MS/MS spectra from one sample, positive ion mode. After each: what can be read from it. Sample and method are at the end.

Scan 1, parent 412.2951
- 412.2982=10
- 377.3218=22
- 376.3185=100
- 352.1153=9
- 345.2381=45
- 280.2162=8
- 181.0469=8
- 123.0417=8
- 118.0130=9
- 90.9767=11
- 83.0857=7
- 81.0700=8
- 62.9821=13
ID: Neutral losses: HCl to 376.3185. Low-mass fragments fit 83.0857 C6H11+, 81.0700 C6H9+. tR 389 s.

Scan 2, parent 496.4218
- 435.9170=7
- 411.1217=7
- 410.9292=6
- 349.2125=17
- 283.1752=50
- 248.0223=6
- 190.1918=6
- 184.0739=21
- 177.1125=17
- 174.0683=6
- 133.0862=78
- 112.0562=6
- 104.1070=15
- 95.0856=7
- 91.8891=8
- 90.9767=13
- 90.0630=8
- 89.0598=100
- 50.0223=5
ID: Likely formula C26H54O7 ([M+NH4]+, ion C26H58NO7+). This scan alone may not settle the call. tR 391 s.
Peak formulas, by exact mass: 95.0856 C7H11+ | 283.1752 C12H27O7+
Possible structures for C26H54O7 [M+NH4]+ (probability): 3,6,9,12,15,18-Hexaoxadotriacontan-1-ol, CCCCCCCCCCCCCCOCCOCCOCCOCCOCCOCCO 0.28 | CCCCCCCCCCCCC(C)OCCOCCOCCOCCOCCOCCO (in silico) 0.05 | other 0.67

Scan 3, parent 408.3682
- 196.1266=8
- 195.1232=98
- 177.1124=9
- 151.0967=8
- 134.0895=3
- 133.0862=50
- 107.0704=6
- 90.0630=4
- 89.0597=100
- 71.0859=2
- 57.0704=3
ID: Tentatively 2-[2-[2-(2-tetradecoxyethoxy)ethoxy]ethoxy]ethanol, CCCCCCCCCCCCCCOCCOCCOCCOCCO or a related isomer (C22H46O5, [M+NH4]+). tR 393 s.
Peak formulas, by exact mass: 107.0704 C4H11O3+ | 151.0967 C6H15O4+ | 195.1232 C8H19O5+
Possible structures for C22H46O5 [M+NH4]+ (probability): 2-[2-[2-(2-tetradecoxyethoxy)ethoxy]ethoxy]ethanol, CCCCCCCCCCCCCCOCCOCCOCCOCCO 0.64 | other 0.36

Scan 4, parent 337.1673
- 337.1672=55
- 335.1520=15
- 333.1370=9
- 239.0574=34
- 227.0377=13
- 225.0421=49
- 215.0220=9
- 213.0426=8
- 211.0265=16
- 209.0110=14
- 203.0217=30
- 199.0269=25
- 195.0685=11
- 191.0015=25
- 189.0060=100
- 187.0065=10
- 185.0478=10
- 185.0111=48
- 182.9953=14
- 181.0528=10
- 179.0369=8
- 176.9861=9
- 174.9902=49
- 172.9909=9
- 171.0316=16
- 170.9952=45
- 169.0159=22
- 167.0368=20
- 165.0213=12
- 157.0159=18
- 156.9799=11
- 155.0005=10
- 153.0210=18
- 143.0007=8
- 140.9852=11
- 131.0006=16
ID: Reads as metal adduct ion. tR 395 s.

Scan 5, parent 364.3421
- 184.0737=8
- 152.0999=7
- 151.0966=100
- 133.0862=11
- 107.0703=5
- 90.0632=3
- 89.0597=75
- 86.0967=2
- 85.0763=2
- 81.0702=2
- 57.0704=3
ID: Tentatively 2-[2-(2-tetradecoxyethoxy)ethoxy]ethanol, CCCCCCCCCCCCCCOCCOCCOCCO or a related isomer (C20H42O4, [M+NH4]+). tR 395 s.
Peak formulas, by exact mass: 107.0703 C4H11O3+ | 151.0966 C6H15O4+
Possible structures for C20H42O4 [M+NH4]+ (probability): 2-[2-(2-tetradecoxyethoxy)ethoxy]ethanol, CCCCCCCCCCCCCCOCCOCCOCCO 0.51 | 2-[2-(2-tetradecan-2-yloxyethoxy)ethoxy]ethanol, CCCCCCCCCCCCC(C)OCCOCCOCCO 0.05 | other 0.44

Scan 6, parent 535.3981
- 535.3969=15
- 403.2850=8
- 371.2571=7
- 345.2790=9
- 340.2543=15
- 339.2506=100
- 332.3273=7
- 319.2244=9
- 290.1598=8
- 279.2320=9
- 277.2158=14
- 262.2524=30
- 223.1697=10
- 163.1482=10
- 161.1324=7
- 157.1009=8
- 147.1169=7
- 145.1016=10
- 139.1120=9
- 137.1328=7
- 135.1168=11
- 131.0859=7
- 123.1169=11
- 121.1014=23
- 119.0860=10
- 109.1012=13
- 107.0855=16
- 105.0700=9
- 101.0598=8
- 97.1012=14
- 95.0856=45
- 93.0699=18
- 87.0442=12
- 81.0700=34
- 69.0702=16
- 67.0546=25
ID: Low-mass fragments fit 163.1482 C12H19+, 161.1324 C12H17+, 157.1009 C12H13+, 147.1169 C11H15+, 145.1016 C11H13+, 139.1120 C9H15O+, 137.1328 C10H17+, 135.1168 C10H15+, 131.0859 C10H11+, 123.1169 C9H15+, 121.1014 C9H13+, 119.0860 C9H11+, 109.1012 C8H13+, 107.0855 C8H11+, 105.0700 C8H9+, 101.0598 C5H9O2+, 97.1012 C7H13+, 95.0856 C7H11+, 93.0699 C7H9+, 87.0442 C4H7O2+, 81.0700 C6H9+, 69.0702 C5H9+, 67.0546 C5H7+. tR 395 s.

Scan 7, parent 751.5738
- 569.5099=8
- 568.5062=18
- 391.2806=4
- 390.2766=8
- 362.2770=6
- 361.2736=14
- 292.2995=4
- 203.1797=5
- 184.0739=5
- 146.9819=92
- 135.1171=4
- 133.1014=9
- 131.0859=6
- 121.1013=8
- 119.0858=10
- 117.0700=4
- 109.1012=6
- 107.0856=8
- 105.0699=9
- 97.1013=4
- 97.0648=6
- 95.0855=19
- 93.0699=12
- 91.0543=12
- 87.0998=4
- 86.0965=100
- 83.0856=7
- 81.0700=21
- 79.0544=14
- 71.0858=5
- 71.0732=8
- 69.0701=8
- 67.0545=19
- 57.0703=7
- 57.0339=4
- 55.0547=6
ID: Best ion formula, uncertain: C41H81N2NaO6P+. tR 396 s.
Peak formulas, by exact mass: 55.0547 C4H7+ | 57.0339 C3H5O+ | 57.0703 C4H9+ | 67.0545 C5H7+ | 69.0701 C5H9+ | 71.0858 C5H11+ | 79.0544 C6H7+ | 81.0700 C6H9+ | 83.0856 C6H11+ | 86.0965 C5H12N+ | 91.0543 C7H7+ | 93.0699 C7H9+ | 95.0855 C7H11+ | 97.0648 C6H9O+ | 97.1013 C7H13+ | 105.0699 C8H9+ | 107.0856 C8H11+ | 109.1012 C8H13+ | 119.0858 C9H11+ | 121.1013 C9H13+ | 131.0859 C10H11+ | 133.1014 C10H13+ | 135.1171 C10H15+ | 146.9819 C2H5NaO4P+ | 203.1797 C15H23+ | 292.2995 C20H38N+ | 568.5062 C36H67NNaO2+

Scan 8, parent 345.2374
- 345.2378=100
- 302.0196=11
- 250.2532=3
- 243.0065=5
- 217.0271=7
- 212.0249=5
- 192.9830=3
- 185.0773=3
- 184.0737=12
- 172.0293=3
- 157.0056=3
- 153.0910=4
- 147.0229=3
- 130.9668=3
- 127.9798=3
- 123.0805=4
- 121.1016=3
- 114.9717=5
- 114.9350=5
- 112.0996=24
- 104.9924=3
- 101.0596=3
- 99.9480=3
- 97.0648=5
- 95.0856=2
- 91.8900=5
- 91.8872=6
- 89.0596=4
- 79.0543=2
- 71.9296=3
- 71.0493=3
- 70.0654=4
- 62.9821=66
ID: Low-mass fragments fit 123.0805 C8H11O+, 101.0596 C5H9O2+, 97.0648 C6H9O+, 89.0596 C4H9O2+, 70.0654 C4H8N+. tR 397 s.

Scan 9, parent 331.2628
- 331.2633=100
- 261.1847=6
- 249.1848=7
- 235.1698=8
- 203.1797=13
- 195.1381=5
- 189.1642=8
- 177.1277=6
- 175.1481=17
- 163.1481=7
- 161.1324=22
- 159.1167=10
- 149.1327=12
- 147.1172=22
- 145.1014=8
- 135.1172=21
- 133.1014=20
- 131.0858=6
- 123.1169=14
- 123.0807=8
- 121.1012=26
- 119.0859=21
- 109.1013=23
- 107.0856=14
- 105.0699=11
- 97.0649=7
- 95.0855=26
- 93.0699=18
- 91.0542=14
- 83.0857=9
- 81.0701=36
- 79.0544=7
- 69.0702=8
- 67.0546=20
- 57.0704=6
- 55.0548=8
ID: Tentatively the lipid FA 22:4;O (C22H36O3, [M+H-H2O]+). tR 398 s.
Peak formulas, by exact mass: 55.0548 C4H7+ | 57.0704 C4H9+ | 67.0546 C5H7+ | 69.0702 C5H9+ | 79.0544 C6H7+ | 81.0701 C6H9+ | 83.0857 C6H11+ | 91.0542 C7H7+ | 93.0699 C7H9+ | 95.0855 C7H11+ | 97.0649 C6H9O+ | 105.0699 C8H9+ | 107.0856 C8H11+ | 109.1013 C8H13+ | 119.0859 C9H11+ | 121.1012 C9H13+ | 123.0807 C8H11O+ | 123.1169 C9H15+ | 131.0858 C10H11+ | 133.1014 C10H13+ | 135.1172 C10H15+ | 145.1014 C11H13+ | 147.1172 C11H15+ | 149.1327 C11H17+ | 159.1167 C12H15+ | 161.1324 C12H17+ | 163.1481 C12H19+ | 175.1481 C13H19+ | 177.1277 C12H17O+ | 189.1642 C14H21+ | 195.1381 C12H19O2+ | 203.1797 C15H23+ | 235.1698 C15H23O2+ loss of C7H12 | 249.1848 C16H25O2+ loss of C6H10 | 261.1847 C17H25O2+ loss of C5H10 | 331.2633 precursor

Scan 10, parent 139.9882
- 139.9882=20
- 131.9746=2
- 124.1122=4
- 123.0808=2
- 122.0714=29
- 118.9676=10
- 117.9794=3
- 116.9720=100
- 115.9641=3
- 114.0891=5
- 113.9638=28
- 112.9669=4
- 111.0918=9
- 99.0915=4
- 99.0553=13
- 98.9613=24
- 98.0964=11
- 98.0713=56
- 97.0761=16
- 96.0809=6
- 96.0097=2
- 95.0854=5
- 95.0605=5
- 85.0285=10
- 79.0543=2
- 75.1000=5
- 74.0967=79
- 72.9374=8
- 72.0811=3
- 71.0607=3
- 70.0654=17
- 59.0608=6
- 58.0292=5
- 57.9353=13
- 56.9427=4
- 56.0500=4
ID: Reads as inorganic or metal-containing ion. This scan alone may not settle the call. tR 399 s.

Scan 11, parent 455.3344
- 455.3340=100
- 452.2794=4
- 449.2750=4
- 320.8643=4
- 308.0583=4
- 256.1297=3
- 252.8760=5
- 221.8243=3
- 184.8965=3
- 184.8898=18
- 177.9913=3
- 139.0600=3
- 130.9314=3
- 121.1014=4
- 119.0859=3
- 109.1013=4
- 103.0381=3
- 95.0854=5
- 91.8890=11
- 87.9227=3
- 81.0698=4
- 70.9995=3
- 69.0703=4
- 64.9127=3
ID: Best ion formula, uncertain: C24H48NaO6+. This scan alone may not settle the call. tR 400 s.

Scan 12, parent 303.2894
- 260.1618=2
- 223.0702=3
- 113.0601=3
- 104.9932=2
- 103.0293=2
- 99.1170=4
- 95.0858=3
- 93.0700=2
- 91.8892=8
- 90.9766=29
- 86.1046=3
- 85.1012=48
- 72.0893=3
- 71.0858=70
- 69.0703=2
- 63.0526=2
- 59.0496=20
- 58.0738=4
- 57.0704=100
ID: Tentatively 1-(1-dodecoxypropan-2-yloxy)propan-2-ol, CCCCCCCCCCCCOCC(C)OCC(C)O or a related isomer (C18H38O3, [M+H]+). Likely class: Organooxygen compounds. tR 404 s.
Peak formulas, by exact mass: 57.0704 C4H9+ | 59.0496 C3H7O+ | 71.0858 C5H11+ | 85.1012 C6H13+
Possible structures for C18H38O3 [M+H]+ (probability): 1-(1-dodecoxypropan-2-yloxy)propan-2-ol, CCCCCCCCCCCCOCC(C)OCC(C)O 0.53 | 2-(2-dodecoxypropoxy)propan-1-ol, CCCCCCCCCCCCOC(C)COC(C)CO 0.08 | 2-(2-tetradecoxyethoxy)ethanol, CCCCCCCCCCCCCCOCCOCCO 0.03 | other 0.36

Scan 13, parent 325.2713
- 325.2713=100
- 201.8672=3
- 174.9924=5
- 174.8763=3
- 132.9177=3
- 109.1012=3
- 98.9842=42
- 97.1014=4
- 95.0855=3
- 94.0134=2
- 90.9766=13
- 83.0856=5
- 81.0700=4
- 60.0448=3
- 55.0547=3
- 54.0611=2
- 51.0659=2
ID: Best ion formula, uncertain: C18H38NaO3+. tR 404 s.

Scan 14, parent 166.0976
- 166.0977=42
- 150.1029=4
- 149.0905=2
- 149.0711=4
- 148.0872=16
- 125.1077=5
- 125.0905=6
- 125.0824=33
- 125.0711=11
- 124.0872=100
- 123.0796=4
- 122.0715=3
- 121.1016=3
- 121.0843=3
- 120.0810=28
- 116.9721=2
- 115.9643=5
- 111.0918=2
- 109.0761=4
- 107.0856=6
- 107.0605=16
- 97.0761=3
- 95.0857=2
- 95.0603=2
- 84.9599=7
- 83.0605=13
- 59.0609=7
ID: Likely formula C8H11N3O ([M+H]+, ion C8H12N3O+). tR 406 s.
Peak formulas, by exact mass: 59.0609 C2H7N2+ | 83.0605 C4H7N2+ loss of C4H5NO | 107.0605 C6H7N2+ loss of C2H5NO | 124.0872 C6H10N3+ loss of C2H2O | 125.0711 C6H9N2O+ loss of C2H3N | 148.0872 C8H10N3+ loss of H2O | 149.0711 C8H9N2O+ loss of NH3 | 166.0977 precursor
Possible structures for C8H11N3O [M+H]+ (probability): N-(2,5-dimethylpyrimidin-4-yl)acetamide, CC(=O)Nc1nc(C)ncc1C (in silico) 0.09 | CC(=O)Nc1cnc(C)nc1C (in silico) 0.04 | CC(=O)Nc1nc(C)cnc1C (in silico) 0.04 | other 0.83

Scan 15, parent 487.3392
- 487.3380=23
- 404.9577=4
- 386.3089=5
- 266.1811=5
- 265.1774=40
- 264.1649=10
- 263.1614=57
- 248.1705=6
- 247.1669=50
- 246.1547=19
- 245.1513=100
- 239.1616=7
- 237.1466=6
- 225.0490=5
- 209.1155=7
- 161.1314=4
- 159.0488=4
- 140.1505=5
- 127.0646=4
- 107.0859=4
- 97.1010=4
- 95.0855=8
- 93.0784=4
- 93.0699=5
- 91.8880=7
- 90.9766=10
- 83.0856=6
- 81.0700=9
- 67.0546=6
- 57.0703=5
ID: Best ion formula, uncertain: C28H48NaO5+. This ion alone may not settle the call. tR 407 s.
Peak formulas, by exact mass: 57.0703 C4H9+ | 67.0546 C5H7+ | 81.0700 C6H9+ | 83.0856 C6H11+ | 93.0699 C7H9+ | 95.0855 C7H11+ | 97.1010 C7H13+ | 107.0859 C8H11+ | 209.1155 C10H18NaO3+ | 237.1466 C12H22NaO3+ | 239.1616 C12H24NaO3+ | 245.1513 C14H22NaO2+ | 247.1669 C14H24NaO2+ | 263.1614 C14H24NaO3+ | 265.1774 C14H26NaO3+ | 487.3380 precursor

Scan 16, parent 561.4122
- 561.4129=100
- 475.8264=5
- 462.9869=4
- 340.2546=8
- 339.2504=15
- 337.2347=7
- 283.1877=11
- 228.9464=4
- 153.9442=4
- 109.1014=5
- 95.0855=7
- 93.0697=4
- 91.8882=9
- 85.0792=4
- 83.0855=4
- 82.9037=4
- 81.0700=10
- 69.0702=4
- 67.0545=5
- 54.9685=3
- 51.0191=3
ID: Best ion formula, uncertain: C32H58NaO6+. This scan alone may not settle the call. tR 407 s.
Peak formulas, by exact mass: 67.0545 C5H7+ | 69.0702 C5H9+ | 81.0700 C6H9+ | 83.0855 C6H11+ | 93.0697 C7H9+ | 95.0855 C7H11+ | 109.1014 C8H13+ | 283.1877 C14H28NaO4+ | 337.2347 C18H34NaO4+ | 339.2504 C18H36NaO4+ | 561.4129 precursor

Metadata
Organism or sample type: Homo sapiens
Mass spectrometer: Q Exactive
Study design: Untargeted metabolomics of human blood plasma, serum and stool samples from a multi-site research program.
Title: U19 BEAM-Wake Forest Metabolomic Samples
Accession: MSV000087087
